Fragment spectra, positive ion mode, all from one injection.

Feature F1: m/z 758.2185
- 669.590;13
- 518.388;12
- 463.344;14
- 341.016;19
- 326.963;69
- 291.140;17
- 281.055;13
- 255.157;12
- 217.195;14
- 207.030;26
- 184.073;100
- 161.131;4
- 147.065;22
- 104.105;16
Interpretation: Likely siloxane background ion. This scan alone may not settle the call. Confidence 0.93. tR 1310 s.

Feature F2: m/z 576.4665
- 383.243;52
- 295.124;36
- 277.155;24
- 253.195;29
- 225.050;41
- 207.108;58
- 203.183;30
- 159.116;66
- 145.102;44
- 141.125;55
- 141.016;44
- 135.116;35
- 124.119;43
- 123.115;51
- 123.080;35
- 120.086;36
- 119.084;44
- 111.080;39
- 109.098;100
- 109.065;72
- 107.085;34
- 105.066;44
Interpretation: Fragments with one fitting formula: 159.116 C12H15+, 145.102 C11H13+, 135.116 C10H15+. tR 961 s.

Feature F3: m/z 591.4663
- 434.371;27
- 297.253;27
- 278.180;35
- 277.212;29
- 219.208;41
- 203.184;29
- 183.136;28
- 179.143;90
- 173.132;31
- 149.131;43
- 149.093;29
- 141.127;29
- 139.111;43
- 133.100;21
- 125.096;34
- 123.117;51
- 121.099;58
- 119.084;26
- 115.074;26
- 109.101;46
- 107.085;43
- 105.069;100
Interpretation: Fragments with one fitting formula: 173.132 C13H17+, 123.117 C9H15+, 109.101 C8H13+, 105.069 C8H9+. tR 967 s.

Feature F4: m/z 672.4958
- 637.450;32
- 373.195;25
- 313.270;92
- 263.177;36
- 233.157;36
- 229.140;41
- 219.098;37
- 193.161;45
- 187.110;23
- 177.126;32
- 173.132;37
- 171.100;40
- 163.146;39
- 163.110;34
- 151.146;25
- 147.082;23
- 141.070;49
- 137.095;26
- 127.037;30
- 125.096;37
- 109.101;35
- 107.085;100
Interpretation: Fragments with one fitting formula: 173.132 C13H17+, 141.070 C11H9+, 109.101 C8H13+, 107.085 C8H11+. Tentative formulas, best first: C35H72NNaO7P+ (90% of fragment height). tR 952 s.

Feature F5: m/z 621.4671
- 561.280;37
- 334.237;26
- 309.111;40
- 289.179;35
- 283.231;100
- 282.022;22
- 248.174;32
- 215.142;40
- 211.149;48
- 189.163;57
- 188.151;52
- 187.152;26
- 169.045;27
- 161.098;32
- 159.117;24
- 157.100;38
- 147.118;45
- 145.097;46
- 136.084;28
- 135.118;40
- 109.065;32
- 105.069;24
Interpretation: Fragments with one fitting formula: 159.117 C12H15+, 105.069 C8H9+. tR 944 s.

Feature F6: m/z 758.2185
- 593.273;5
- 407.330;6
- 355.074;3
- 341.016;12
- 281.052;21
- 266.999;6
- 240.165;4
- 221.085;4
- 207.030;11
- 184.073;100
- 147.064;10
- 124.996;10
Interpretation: Likely siloxane background ion. This scan alone may not settle the call. Confidence 0.93. tR 1313 s.

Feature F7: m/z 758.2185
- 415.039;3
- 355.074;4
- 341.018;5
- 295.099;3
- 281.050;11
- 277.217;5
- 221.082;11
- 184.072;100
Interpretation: Likely siloxane background ion. This scan alone may not settle the call. Confidence 0.93. tR 1317 s.

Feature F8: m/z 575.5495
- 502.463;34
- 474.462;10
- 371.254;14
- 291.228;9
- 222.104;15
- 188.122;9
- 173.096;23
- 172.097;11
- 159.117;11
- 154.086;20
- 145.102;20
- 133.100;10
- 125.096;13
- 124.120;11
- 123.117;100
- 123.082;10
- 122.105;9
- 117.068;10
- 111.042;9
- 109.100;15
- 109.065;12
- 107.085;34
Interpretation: Tentative formulas, best first: C37H71N2O2+ (76% of fragment height). Top candidate: [M+H]+ of C37H70N2O2. Assuming C37H71N2O2+: assigned ions: 502.463 C33H60NO2+, 474.462 C32H60NO+, 173.096 C12H13O+, 159.117 C12H15+, 154.086 C8H12NO2+, 145.102 C11H13+, 125.096 C8H13O+, 123.117 C9H15+, 117.068 C9H9+, 109.100 C8H13+, 109.065 C7H9O+, 107.085 C8H11+. tR 942 s.

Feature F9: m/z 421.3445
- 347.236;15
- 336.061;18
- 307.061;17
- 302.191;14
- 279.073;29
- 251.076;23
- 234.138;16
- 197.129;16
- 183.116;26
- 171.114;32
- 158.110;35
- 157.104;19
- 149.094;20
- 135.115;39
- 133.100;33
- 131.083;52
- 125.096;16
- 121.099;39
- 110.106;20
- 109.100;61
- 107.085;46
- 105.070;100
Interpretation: Tentative composition C30H45O+. This ion alone may not settle the call. Confidence 0.64. tR 949 s.
Assigned peaks: 105.070: C8H9+ | 107.085: C8H11+ | 109.100: C8H13+ | 125.096: C8H13O+ | 149.094: C10H13O+ | 183.116: C14H15+

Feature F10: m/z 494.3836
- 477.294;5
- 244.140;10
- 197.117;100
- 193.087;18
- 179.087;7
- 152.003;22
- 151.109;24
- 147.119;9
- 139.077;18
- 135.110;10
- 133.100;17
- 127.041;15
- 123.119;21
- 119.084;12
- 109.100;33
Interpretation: Tentative composition C29H52NO5+. Confidence 0.74. tR 977 s.
Assigned peaks: 109.100: C8H13+ | 119.084: C9H11+ | 197.117: C11H17O3+

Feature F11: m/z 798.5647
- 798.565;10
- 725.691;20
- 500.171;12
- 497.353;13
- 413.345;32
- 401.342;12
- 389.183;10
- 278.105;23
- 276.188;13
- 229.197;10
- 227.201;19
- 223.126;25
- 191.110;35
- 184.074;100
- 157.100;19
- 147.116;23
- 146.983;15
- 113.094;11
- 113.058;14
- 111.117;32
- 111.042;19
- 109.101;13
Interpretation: Ion C44H81NO9P+, likely [M+H]+ of C44H80NO9P; structure open. Confidence 0.74. tR 998 s.
Assigned peaks: 109.101: C8H13+ | 111.117: C8H15+ | 113.058: C6H9O2+ | 113.094: C7H13O+ | 146.983: C4H4O4P+ | 147.116: C11H15+ | 157.100: C12H13+ | 227.201: C14H27O2+ | 401.342: C27H45O2+ | 798.565: C44H81NO9P+ precursor

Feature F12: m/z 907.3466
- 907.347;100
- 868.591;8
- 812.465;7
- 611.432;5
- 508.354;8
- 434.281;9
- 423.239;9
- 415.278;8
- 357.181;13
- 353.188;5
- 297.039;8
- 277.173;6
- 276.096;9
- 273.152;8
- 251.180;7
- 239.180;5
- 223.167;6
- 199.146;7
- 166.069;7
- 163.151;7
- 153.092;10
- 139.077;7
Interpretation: Tentative composition C53H58NaO8P2+. This ion alone may not settle the call. tR 952 s.

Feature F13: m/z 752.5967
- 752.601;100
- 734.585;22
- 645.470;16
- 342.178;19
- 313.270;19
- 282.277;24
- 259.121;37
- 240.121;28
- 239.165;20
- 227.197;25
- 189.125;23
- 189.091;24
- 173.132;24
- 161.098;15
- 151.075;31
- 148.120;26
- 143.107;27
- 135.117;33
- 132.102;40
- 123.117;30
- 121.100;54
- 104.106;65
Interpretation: Mass differences fit H2O to 734.585. Fragments with one fitting formula: 173.132 C13H17+, 143.107 C8H15O2+, 135.117 C10H15+, 132.102 C6H14NO2+, 123.117 C9H15+, 104.106 C5H14NO+. Possible markers: 104.106 (choline). tR 952 s.

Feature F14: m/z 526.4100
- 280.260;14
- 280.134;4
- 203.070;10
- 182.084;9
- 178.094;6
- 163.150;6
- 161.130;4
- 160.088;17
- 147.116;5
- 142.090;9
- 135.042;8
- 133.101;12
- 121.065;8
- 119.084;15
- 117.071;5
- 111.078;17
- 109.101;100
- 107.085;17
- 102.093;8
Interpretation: Fragments with one fitting formula: 109.101 C8H13+, 107.085 C8H11+. tR 940 s.

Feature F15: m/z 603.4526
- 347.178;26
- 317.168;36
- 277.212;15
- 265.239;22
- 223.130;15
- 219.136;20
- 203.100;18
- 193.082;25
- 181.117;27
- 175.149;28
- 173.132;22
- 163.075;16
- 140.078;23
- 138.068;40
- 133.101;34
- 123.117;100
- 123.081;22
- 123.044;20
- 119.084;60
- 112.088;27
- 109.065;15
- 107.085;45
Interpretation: Fragments with one fitting formula: 173.132 C13H17+, 123.117 C9H15+. tR 946 s.

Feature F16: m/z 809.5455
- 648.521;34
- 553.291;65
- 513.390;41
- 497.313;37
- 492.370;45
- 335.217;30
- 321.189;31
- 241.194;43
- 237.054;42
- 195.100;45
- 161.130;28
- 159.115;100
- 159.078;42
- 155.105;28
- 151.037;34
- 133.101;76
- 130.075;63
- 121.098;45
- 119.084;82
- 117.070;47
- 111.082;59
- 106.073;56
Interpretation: Fragments with one fitting formula: 117.070 C9H9+. tR 969 s.

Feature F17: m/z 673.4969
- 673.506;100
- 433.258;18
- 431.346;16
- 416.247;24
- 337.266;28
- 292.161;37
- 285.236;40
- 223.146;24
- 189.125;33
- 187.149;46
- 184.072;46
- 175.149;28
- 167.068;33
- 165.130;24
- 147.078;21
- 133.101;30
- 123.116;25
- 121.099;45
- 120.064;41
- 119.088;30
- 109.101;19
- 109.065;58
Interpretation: Fragments with one fitting formula: 123.116 C9H15+, 120.064 C4H10NO3+, 109.101 C8H13+. tR 966 s.

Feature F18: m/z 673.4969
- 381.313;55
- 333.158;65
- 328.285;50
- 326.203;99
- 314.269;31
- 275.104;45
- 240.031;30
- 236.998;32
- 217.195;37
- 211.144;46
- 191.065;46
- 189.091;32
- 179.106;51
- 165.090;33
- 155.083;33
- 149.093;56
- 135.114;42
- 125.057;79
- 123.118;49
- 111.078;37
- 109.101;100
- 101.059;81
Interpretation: Fragments with one fitting formula: 123.118 C9H15+, 109.101 C8H13+. tR 964 s.

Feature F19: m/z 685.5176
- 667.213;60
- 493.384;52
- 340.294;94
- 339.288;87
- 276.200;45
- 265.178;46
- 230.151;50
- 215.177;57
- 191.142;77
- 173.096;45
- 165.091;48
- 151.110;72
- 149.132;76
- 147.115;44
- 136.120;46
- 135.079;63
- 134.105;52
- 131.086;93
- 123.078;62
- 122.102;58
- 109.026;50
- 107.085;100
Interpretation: Fragments with one fitting formula: 131.086 C10H11+. Tentative formulas, best first: C37H75NaO7P+ (90% of fragment height). tR 957 s.

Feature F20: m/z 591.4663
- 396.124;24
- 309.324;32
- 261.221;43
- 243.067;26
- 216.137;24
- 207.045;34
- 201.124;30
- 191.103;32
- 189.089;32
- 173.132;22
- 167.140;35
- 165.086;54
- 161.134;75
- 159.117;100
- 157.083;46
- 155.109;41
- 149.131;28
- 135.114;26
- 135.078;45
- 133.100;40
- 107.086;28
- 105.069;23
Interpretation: Fragments with one fitting formula: 173.132 C13H17+, 107.086 C8H11+, 105.069 C8H9+. tR 962 s.

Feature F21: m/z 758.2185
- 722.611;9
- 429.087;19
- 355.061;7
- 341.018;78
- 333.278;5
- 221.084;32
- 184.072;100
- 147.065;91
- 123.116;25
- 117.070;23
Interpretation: Fragments with one fitting formula: 123.116 C9H15+, 117.070 C9H9+. tR 1273 s.

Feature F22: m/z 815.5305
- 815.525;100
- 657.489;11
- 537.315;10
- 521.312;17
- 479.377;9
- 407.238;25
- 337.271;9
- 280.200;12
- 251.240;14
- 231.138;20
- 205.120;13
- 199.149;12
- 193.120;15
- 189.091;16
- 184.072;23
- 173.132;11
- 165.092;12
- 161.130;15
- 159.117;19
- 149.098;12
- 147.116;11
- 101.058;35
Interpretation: Fragments with one fitting formula: 173.132 C13H17+, 159.117 C12H15+. tR 1001 s.

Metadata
Sample origin: Oldenlandia diffusa
Acquired on: 6545 Q-TOF LC/MS
Study design: Herbal medicine extract of Oldenlandia diffusa (BHSSC) was prepared with 50% ethanol and profiled by LC-Q-TOF in positive ion mode. Five replicate data-dependent acquisition runs are provided with no comparison groups.
Preparation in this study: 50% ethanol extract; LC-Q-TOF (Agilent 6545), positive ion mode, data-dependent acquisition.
Material: herbal medicine (traditional Chinese medicine) extract
Extract: 50% ethanol
Project: TCM BHSSC 50% EtOH extract Positive ion data
Keywords: TCM, 50% EtOH extract
Repository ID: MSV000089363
